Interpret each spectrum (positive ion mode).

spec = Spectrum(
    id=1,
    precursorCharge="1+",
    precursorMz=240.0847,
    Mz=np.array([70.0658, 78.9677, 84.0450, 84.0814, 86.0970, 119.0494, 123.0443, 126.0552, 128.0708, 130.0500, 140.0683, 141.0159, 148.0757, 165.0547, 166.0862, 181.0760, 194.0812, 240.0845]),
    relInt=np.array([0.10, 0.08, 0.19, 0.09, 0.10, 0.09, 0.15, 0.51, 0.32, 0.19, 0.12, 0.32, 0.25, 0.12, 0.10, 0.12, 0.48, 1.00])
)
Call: Fragments with one fitting formula: 130.0500 C5H8NO3+, 128.0708 C6H10NO2+, 126.0552 C6H8NO2+, 86.0970 C5H12N+, 84.0814 C5H10N+, 84.0450 C4H6NO+, 70.0658 C4H8N+. Observed at 493 s.

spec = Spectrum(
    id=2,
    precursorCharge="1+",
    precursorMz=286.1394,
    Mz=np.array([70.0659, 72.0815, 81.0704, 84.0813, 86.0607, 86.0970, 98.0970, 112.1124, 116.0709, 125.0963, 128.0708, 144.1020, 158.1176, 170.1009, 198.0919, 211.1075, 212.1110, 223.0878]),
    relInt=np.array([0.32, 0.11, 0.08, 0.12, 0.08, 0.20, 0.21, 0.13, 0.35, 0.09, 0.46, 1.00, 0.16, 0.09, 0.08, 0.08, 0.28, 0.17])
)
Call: Ion formula probably C12H20N3O5+. This scan alone may not settle the call. Observed at 504 s.
Annotated peaks: 211.1075 C10H15N2O3+ loss of C2H5NO2; 158.1176 C8H16NO2+ loss of C4H4N2O3; 144.1020 C7H14NO2+ loss of C5H6N2O3; 128.0708 C6H10NO2+ loss of C6H10N2O3; 125.0963 C8H13O+ loss of C4H7N3O4; 116.0709 C5H10NO2+ loss of C7H10N2O3; 112.1124 C7H14N+ loss of C5H6N2O5; 98.0970 C6H12N+ loss of C6H8N2O5; 86.0970 C5H12N+; 86.0607 C4H8NO+; 84.0813 C5H10N+; 81.0704 C6H9+; 72.0815 C4H10N+; 70.0659 C4H8N+

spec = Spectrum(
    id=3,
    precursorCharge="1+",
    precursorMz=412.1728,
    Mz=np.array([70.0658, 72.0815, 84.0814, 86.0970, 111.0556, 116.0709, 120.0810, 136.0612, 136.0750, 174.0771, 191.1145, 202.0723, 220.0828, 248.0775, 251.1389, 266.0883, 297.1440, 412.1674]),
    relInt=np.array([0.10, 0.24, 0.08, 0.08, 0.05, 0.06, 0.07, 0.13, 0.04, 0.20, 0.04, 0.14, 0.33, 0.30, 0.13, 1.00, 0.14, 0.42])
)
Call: Tentative formulas, best first: C19H22N7O4+ 0.16. Fragments with one fitting formula: 120.0810 C8H10N+, 116.0709 C5H10NO2+, 111.0556 C5H7N2O+, 86.0970 C5H12N+, 84.0814 C5H10N+, 72.0815 C4H10N+, 70.0658 C4H8N+. Observed at 499 s.

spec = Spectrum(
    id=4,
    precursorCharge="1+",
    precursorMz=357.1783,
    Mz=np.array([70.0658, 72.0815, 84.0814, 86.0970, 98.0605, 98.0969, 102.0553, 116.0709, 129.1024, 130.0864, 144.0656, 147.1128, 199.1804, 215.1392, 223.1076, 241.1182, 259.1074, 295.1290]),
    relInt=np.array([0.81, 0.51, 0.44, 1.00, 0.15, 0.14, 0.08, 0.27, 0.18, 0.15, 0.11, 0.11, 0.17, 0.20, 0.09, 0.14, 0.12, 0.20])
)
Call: C15H25N4O6+; most likely C15H24N4O6 as [M+H]+. No structure assigned. This scan alone may not settle the call. Observed at 491 s.
Annotated peaks: 295.1290 C14H19N2O5+ loss of CH6N2O; 259.1074 C14H15N2O3+ loss of CH10N2O3; 241.1182 C11H17N2O4+ loss of C4H8N2O2; 223.1076 C11H15N2O3+ loss of C4H10N2O3; 215.1392 C10H19N2O3+ loss of C5H6N2O3; 199.1804 C11H23N2O+ loss of C4H2N2O5; 147.1128 C6H15N2O2+; 144.0656 C6H10NO3+; 130.0864 C6H12NO2+; 129.1024 C6H13N2O+; 116.0709 C5H10NO2+; 102.0553 C4H8NO2+; 98.0969 C6H12N+; 98.0605 C5H8NO+; 86.0970 C5H12N+; 84.0814 C5H10N+; 72.0815 C4H10N+; 70.0658 C4H8N+

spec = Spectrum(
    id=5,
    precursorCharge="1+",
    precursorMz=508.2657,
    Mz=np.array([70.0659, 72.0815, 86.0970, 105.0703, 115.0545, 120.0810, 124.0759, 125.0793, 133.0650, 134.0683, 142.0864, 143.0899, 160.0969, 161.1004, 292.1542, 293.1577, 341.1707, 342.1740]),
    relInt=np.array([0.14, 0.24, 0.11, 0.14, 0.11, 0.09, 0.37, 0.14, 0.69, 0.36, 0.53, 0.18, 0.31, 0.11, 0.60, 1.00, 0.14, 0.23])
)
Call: Tentative formulas, best first: C25H38N3O8+ 0.26. Fragments with one fitting formula: 160.0969 C7H14NO3+, 142.0864 C7H12NO2+, 124.0759 C7H10NO+, 120.0810 C8H10N+, 115.0545 C9H7+, 105.0703 C8H9+, 86.0970 C5H12N+. Observed at 492 s.

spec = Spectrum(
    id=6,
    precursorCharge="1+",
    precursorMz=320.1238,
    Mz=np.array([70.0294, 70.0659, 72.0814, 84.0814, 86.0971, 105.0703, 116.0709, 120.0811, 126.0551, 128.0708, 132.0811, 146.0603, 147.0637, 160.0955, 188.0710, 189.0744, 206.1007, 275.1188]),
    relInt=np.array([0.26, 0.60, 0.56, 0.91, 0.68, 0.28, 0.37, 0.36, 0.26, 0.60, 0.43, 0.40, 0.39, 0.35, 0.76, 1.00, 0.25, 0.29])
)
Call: [M+H]+ of C15H17N3O5; a weak lead is aspartyltryptophan, NC(CC(=O)O)C(=O)NC(Cc1c[nH]c2ccccc12)C(=O)O or something close to it. Class: Carboxylic acids and derivatives. Observed at 502 s.
Annotated peaks: 188.0710 C11H10NO2+ loss of C4H8N2O3; 146.0603 C9H8NO+ loss of C6H10N2O4; 132.0811 C9H10N+ loss of C6H8N2O5; 128.0708 C6H10NO2+ loss of C9H8N2O3; 126.0551 C6H8NO2+ loss of C9H10N2O3; 120.0811 C8H10N+; 116.0709 C5H10NO2+; 105.0703 C8H9+; 86.0971 C5H12N+; 84.0814 C5H10N+; 72.0814 C4H10N+; 70.0659 C4H8N+; 70.0294 C3H4NO+

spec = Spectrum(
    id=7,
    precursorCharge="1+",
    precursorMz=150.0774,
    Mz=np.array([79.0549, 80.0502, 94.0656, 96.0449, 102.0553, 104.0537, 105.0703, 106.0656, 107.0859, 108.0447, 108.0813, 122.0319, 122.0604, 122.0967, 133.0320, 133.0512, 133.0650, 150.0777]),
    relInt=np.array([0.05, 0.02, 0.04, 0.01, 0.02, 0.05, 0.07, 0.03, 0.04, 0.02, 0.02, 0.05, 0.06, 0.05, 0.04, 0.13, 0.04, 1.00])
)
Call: C6H8N5+; most likely C6H7N5 as [M+H]+. No structure assigned. Observed at 493 s.

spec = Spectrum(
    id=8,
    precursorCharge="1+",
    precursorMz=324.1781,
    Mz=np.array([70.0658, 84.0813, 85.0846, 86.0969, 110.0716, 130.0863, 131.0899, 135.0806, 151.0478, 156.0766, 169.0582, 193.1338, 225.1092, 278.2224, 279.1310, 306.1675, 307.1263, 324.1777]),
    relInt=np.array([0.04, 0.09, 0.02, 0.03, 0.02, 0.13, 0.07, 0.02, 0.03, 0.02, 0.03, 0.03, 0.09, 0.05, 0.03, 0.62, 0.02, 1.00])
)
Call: Ion formula probably C15H27NNaO5+. Observed at 500 s.
Annotated peaks: 324.1777 C15H27NNaO5+ precursor; 306.1675 C15H25NNaO4+ loss of H2O; 225.1092 C10H18NaO4+ loss of C5H9NO; 130.0863 C6H12NO2+ loss of C9H15NaO3; 86.0969 C5H12N+; 84.0813 C5H10N+; 70.0658 C4H8N+

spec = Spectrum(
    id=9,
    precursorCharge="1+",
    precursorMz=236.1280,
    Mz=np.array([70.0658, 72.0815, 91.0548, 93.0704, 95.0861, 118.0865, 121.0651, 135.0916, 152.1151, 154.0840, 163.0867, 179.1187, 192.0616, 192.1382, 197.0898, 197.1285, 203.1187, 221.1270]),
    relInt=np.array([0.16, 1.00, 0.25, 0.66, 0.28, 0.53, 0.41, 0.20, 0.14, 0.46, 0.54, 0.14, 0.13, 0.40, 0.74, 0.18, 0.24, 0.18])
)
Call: C13H18NO3+; most likely C13H17NO3 as [M+H]+. No structure assigned. Observed at 498 s.
Annotated peaks: 192.1382 C12H18NO+ loss of CO2; 121.0651 C8H9O+ loss of C5H9NO2; 118.0865 C5H12NO2+ loss of C8H6O; 95.0861 C7H11+ loss of C6H7NO3; 93.0704 C7H9+ loss of C6H9NO3; 91.0548 C7H7+ loss of C6H11NO3; 72.0815 C4H10N+ loss of C9H8O3; 70.0658 C4H8N+ loss of C9H10O3

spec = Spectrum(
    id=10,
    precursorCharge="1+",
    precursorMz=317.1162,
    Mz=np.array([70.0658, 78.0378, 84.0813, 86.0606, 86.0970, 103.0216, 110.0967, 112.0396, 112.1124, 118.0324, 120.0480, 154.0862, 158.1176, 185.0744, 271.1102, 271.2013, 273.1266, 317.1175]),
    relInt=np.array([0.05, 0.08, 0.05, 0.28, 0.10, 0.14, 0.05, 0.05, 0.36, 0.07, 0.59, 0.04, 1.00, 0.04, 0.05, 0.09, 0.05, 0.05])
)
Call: Tentative formulas, best first: C13H21N2O5S+ 0.81. The first would be C13H20N2O5S as [M+H]+. Under C13H21N2O5S+: fragments: 273.1266 C12H21N2O3S+, 185.0744 C8H13N2OS+, 158.1176 C8H16NO2+, 120.0480 C4H10NOS+, 118.0324 C4H8NOS+, 112.1124 C7H14N+, 112.0396 C5H6NO2+, 110.0967 C7H12N+, 103.0216 C4H7OS+, 86.0970 C5H12N+, 86.0606 C4H8NO+, 84.0813 C5H10N+, 78.0378 C2H8NS+, 70.0658 C4H8N+. Observed at 501 s.

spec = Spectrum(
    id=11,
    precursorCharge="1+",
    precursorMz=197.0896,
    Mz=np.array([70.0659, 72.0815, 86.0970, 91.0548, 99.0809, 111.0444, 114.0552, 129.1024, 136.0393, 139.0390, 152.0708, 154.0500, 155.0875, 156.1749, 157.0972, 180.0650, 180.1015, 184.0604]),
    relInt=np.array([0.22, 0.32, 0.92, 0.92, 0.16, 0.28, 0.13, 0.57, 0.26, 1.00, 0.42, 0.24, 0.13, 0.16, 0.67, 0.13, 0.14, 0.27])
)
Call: Fragments with one fitting formula: 157.0972 C7H13N2O2+, 129.1024 C6H13N2O+, 114.0552 C5H8NO2+, 99.0809 C6H11O+, 86.0970 C5H12N+, 72.0815 C4H10N+. Observed at 503 s.

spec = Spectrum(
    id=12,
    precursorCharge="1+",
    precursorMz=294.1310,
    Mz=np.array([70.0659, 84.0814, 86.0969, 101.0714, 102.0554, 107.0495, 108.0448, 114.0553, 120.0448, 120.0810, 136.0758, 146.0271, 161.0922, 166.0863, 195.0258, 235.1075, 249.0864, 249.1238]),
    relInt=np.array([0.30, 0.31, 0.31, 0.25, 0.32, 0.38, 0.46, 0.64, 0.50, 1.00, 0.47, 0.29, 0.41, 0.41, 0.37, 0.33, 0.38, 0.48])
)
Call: Fragments with one fitting formula: 161.0922 C6H13N2O3+, 136.0758 C8H10NO+, 120.0810 C8H10N+, 114.0553 C5H8NO2+, 108.0448 C6H6NO+, 107.0495 C7H7O+, 102.0554 C4H8NO2+, 101.0714 C4H9N2O+, 86.0969 C5H12N+, 84.0814 C5H10N+. Observed at 498 s.

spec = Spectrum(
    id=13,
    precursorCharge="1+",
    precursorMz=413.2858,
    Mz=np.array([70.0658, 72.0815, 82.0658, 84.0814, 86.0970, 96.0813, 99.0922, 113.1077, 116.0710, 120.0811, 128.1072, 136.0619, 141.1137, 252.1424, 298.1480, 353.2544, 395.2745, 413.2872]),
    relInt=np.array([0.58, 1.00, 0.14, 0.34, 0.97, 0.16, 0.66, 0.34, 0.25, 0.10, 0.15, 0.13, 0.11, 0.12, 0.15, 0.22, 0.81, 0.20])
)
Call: [M+H]+ of C19H36N6O4; a weak lead is Leupeptin analogue LVR (or VLR), CC(=O)NC(CC(C)C)C(=O)NC(C(=O)NC(C=O)CCCN=C(N)N)C(C)C or something close to it. Class: Carboxylic acids and derivatives. Observed at 496 s.
Annotated peaks: 413.2872 C19H37N6O4+ precursor; 353.2544 C18H33N4O3+ loss of CH4N2O; 141.1137 C6H13N4+; 136.0619 C5H6N5+; 128.1072 C7H14NO+; 120.0811 C8H10N+; 116.0710 C5H10NO2+; 113.1077 C6H13N2+; 99.0922 C5H11N2+; 96.0813 C6H10N+; 86.0970 C5H12N+; 84.0814 C5H10N+; 82.0658 C5H8N+; 72.0815 C4H10N+; 70.0658 C4H8N+

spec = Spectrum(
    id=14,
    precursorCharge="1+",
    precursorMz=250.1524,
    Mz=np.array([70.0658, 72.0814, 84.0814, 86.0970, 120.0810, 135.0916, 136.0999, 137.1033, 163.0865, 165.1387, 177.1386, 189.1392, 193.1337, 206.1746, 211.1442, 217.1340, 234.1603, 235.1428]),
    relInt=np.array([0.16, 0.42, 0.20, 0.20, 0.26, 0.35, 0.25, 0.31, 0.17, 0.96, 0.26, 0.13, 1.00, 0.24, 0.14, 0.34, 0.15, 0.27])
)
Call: Fragments with one fitting formula: 165.1387 C10H17N2+, 86.0970 C5H12N+, 84.0814 C5H10N+, 72.0814 C4H10N+, 70.0658 C4H8N+. Observed at 502 s.

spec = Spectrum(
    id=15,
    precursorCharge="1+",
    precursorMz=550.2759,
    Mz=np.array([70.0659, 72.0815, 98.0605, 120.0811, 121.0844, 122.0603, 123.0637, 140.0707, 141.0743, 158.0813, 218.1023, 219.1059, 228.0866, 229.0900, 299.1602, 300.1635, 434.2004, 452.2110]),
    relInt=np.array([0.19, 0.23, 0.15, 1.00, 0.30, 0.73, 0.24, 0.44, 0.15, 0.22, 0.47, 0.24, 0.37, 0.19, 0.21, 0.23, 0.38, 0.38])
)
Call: Fragments with one fitting formula: 158.0813 C7H12NO3+, 140.0707 C7H10NO2+, 122.0603 C7H8NO+, 120.0811 C8H10N+, 98.0605 C5H8NO+, 72.0815 C4H10N+. Observed at 493 s.

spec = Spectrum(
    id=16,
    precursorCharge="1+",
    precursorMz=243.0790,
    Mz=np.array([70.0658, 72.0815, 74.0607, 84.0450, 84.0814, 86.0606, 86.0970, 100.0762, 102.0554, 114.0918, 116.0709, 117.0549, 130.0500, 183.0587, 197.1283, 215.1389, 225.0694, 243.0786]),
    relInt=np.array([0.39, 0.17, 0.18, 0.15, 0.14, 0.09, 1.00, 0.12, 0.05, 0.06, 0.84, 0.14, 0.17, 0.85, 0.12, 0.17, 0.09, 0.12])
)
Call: Tentative formulas, best first: C10H15N2O3S+ 0.76. The first would be C10H14N2O3S as [M+H]+. Under C10H15N2O3S+: main product ions: 225.0694 C10H13N2O2S+, 183.0587 C8H11N2OS+, 130.0500 C5H8NO3+, 117.0549 C5H9O3+, 116.0709 C5H10NO2+, 114.0918 C6H12NO+, 102.0554 C4H8NO2+, 100.0762 C5H10NO+, 86.0970 C5H12N+, 86.0606 C4H8NO+, 84.0814 C5H10N+, 84.0450 C4H6NO+, 74.0607 C3H8NO+, 72.0815 C4H10N+, 70.0658 C4H8N+. Mass differences fit C2H4O2 to 183.0587. Observed at 501 s.

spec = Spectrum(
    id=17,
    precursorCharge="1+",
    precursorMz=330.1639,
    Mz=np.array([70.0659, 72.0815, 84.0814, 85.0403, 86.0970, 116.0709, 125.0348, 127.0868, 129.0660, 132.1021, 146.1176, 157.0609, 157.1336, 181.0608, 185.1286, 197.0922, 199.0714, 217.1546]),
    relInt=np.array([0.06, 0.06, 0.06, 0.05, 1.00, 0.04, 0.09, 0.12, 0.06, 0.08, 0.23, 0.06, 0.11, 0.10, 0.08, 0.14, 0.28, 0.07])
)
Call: Fragments with one fitting formula: 157.1336 C8H17N2O+, 146.1176 C7H16NO2+, 132.1021 C6H14NO2+, 129.0660 C5H9N2O2+, 127.0868 C6H11N2O+, 125.0348 C5H5N2O2+, 86.0970 C5H12N+, 84.0814 C5H10N+, 72.0815 C4H10N+. Observed at 496 s.

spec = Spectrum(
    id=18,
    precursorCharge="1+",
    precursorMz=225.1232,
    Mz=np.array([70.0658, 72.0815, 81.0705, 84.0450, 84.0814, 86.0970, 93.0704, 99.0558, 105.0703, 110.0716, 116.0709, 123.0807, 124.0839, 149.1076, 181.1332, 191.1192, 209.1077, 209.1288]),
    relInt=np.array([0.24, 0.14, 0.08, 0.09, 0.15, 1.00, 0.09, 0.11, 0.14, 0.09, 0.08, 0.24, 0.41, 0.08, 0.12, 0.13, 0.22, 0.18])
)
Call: Ion formula probably C11H17N2O3+. Observed at 495 s.
Annotated peaks: 181.1332 C10H17N2O+ loss of CO2; 149.1076 C9H13N2+ loss of C2H4O3; 123.0807 C8H11O+ loss of C3H6N2O2; 116.0709 C5H10NO2+ loss of C6H7NO; 105.0703 C8H9+ loss of C3H8N2O3; 99.0558 C4H7N2O+ loss of C7H10O2; 93.0704 C7H9+ loss of C4H8N2O3; 86.0970 C5H12N+ loss of C6H5NO3; 84.0814 C5H10N+ loss of C6H7NO3; 84.0450 C4H6NO+ loss of C7H11NO2; 81.0705 C6H9+ loss of C5H8N2O3; 72.0815 C4H10N+ loss of C7H7NO3; 70.0658 C4H8N+ loss of C7H9NO3

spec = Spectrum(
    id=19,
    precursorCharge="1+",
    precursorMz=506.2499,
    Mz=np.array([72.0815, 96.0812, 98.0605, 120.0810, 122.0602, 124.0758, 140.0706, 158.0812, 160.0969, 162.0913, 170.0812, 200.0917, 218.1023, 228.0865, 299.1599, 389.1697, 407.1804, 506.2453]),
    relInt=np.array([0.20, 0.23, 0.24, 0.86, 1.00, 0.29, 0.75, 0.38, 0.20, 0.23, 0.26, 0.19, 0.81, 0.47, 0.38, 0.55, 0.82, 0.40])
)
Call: [M+H]+ of C25H35N3O8; a weak lead is Detoxin C1, CC(=O)NC(Cc1ccccc1)C(=O)OC(CC(=O)O)C1C(OC(C)=O)CCN1C(=O)C(N)C(C)C or something close to it. Class: Peptidomimetics. Observed at 498 s.
Annotated peaks: 506.2453 C25H36N3O8+ precursor; 299.1599 C14H23N2O5+; 228.0865 C10H14NO5+; 218.1023 C9H16NO5+; 200.0917 C9H14NO4+; 170.0812 C8H12NO3+; 162.0913 C10H12NO+; 160.0969 C7H14NO3+; 158.0812 C7H12NO3+; 140.0706 C7H10NO2+; 124.0758 C7H10NO+; 122.0602 C7H8NO+; 120.0810 C8H10N+; 98.0605 C5H8NO+; 96.0812 C6H10N+; 72.0815 C4H10N+
Chance of each structure for C25H35N3O8 [M+H]+: Detoxin C1, CC(=O)NC(Cc1ccccc1)C(=O)OC(CC(=O)O)C1C(OC(C)=O)CCN1C(=O)C(N)C(C)C, p=0.42; not listed, p=0.58

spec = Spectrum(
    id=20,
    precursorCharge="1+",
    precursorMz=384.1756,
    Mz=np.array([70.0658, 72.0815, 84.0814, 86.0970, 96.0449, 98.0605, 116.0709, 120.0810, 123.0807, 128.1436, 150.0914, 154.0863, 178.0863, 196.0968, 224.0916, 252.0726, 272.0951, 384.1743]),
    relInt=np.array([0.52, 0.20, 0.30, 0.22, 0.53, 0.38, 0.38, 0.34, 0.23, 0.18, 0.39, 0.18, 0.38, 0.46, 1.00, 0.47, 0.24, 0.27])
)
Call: Fragments with one fitting formula: 154.0863 C8H12NO2+, 150.0914 C9H12NO+, 128.1436 C8H18N+, 123.0807 C8H11O+, 120.0810 C8H10N+, 116.0709 C5H10NO2+, 98.0605 C5H8NO+, 96.0449 C5H6NO+, 86.0970 C5H12N+, 84.0814 C5H10N+, 72.0815 C4H10N+, 70.0658 C4H8N+. Observed at 499 s.

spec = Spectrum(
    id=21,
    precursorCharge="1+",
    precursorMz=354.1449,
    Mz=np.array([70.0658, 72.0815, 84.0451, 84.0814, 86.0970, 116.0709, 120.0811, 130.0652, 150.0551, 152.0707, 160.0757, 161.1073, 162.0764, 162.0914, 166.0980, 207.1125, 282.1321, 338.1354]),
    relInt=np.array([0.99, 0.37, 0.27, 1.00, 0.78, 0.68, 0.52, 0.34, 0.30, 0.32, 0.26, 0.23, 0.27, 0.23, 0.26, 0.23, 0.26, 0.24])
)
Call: Ion formula probably C19H20N3O4+. Another ion of the same compound would help confirm this. Observed at 492 s.
Annotated peaks: 207.1125 C11H15N2O2+ loss of C8H5NO2; 166.0980 C8H12N3O+ loss of C11H8O3; 162.0914 C10H12NO+ loss of C9H8N2O3; 162.0764 C6H12NO4+ loss of C13H8N2; 161.1073 C10H13N2+ loss of C9H7NO4; 160.0757 C10H10NO+ loss of C9H10N2O3; 152.0707 C8H10NO2+; 150.0551 C8H8NO2+; 130.0652 C9H8N+; 120.0811 C8H10N+; 116.0709 C5H10NO2+; 86.0970 C5H12N+; 84.0814 C5H10N+; 84.0451 C4H6NO+; 72.0815 C4H10N+; 70.0658 C4H8N+

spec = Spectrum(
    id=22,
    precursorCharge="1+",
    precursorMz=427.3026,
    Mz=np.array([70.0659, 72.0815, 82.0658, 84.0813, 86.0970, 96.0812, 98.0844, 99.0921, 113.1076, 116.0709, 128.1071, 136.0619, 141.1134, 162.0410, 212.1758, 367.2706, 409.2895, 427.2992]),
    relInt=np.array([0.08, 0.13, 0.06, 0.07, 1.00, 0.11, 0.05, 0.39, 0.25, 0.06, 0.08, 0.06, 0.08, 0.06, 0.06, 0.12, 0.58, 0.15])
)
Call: [M+H]+ of C20H38N6O4; a weak lead is leupeptin, CC(=O)NC(CC(C)C)C(=O)NC(CC(C)C)C(=O)NC(C=O)CCCNC(=N)N or something close to it. Class: Carboxylic acids and derivatives. Observed at 502 s.
Annotated peaks: 427.2992 C20H39N6O4+ precursor; 367.2706 C19H35N4O3+ loss of CH4N2O; 212.1758 C11H22N3O+; 162.0410 C6H4N5O+; 141.1134 C6H13N4+; 136.0619 C5H6N5+; 128.1071 C7H14NO+; 116.0709 C5H10NO2+; 113.1076 C6H13N2+; 99.0921 C5H11N2+; 96.0812 C6H10N+; 86.0970 C5H12N+; 84.0813 C5H10N+; 82.0658 C5H8N+; 72.0815 C4H10N+; 70.0659 C4H8N+
Chance of each structure for C20H38N6O4 [M+H]+: leupeptin, CC(=O)NC(CC(C)C)C(=O)NC(CC(C)C)C(=O)NC(C=O)CCCNC(=N)N, p=0.33; not listed, p=0.67

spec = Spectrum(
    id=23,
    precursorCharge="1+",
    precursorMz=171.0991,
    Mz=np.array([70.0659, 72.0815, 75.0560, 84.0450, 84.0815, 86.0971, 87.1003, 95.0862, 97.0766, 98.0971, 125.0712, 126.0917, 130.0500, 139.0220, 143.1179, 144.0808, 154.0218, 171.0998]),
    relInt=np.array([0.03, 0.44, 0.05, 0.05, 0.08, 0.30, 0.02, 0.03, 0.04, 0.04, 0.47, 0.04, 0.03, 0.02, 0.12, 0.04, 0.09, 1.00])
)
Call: Fragments with one fitting formula: 126.0917 C7H12NO+, 125.0712 C6H9N2O+, 98.0971 C6H12N+, 97.0766 C5H9N2+. Observed at 490 s.

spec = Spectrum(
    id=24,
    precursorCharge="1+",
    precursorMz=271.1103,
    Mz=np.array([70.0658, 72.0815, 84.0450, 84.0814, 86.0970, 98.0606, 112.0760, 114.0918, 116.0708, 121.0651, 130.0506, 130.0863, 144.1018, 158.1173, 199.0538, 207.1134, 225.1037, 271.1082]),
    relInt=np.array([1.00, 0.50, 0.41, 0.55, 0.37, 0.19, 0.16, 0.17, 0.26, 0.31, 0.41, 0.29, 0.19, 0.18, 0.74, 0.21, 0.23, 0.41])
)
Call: Tentative formulas, best first: C12H19N2O3S+ 0.59. The first would be C12H18N2O3S as [M+H]+. Under C12H19N2O3S+: assigned ions: 207.1134 C11H15N2O2+, 199.0538 C8H11N2O2S+, 158.1173 C8H16NO2+, 144.1018 C7H14NO2+, 130.0863 C6H12NO2+, 130.0506 C5H8NO3+, 121.0651 C8H9O+, 116.0708 C5H10NO2+, 114.0918 C6H12NO+, 112.0760 C6H10NO+, 98.0606 C5H8NO+, 86.0970 C5H12N+, 84.0814 C5H10N+, 84.0450 C4H6NO+, 72.0815 C4H10N+, 70.0658 C4H8N+. Observed at 492 s.

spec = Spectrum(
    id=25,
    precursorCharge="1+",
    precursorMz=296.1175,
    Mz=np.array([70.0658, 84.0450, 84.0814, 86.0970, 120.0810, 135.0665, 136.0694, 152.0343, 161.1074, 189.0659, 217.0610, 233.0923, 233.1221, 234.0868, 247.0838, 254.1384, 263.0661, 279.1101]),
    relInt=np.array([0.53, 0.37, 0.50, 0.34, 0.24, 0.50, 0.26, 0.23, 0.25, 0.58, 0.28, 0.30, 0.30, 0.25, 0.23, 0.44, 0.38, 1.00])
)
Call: Fragments with one fitting formula: 161.1074 C10H13N2+, 135.0665 C6H7N4+, 120.0810 C8H10N+, 86.0970 C5H12N+, 84.0814 C5H10N+, 84.0450 C4H6NO+, 70.0658 C4H8N+. Observed at 491 s.

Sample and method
Organism: Streptomyces cattleya
Instrument: Q Exactive
Sample: extract: PBS; medium: R5A; genotype: wild type
Study: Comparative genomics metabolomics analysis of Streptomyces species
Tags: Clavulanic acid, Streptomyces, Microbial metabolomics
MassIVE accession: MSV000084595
